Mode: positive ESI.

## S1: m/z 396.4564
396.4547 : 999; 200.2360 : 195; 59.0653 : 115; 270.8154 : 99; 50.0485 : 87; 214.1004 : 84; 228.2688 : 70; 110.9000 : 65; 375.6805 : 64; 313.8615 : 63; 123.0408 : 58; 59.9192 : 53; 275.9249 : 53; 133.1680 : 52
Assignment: Best ion formula, uncertain: C27H58N+. It comes off at 3.4 min.

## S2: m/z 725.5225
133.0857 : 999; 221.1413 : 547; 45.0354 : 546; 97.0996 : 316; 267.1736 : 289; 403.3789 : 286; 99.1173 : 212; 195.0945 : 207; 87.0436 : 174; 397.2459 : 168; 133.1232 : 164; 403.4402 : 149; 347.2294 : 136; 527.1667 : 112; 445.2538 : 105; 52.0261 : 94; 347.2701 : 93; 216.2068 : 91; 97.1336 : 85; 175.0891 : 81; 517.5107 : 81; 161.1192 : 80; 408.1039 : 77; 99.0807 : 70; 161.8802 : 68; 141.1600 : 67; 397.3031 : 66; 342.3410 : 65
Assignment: Small ions: 133.1232 C7H17O2+, 99.1173 C7H15+, 87.0436 C4H7O2+. Formula: undetermined. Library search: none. It comes off at 3.4 min.

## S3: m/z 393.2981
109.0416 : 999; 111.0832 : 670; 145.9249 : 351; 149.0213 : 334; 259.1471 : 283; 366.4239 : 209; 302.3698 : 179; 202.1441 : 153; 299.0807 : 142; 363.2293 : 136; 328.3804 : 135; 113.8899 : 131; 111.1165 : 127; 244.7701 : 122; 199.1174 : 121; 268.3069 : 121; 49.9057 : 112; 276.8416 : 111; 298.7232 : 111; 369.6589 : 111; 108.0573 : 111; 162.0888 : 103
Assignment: The ion is C22H42NaO4+. This ion alone may not settle the call. Much of the strong signal is not assigned to this ion. It comes off at 3.4 min.

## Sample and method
Organism: Arabidopsis thaliana
Study design: Arabidopsis lines carrying introduced genes (lines 111 and 133) are compared with wild-type control plants by untargeted metabolomics and lipidomics.
Genotype: transgenic line 111 (introduced gene)
Method: Q-TOF positive MS/MS
Project: Metabolomics Workbench ST000320 - GNPS - Single treatment gene impact on Arabidopsis metabolites
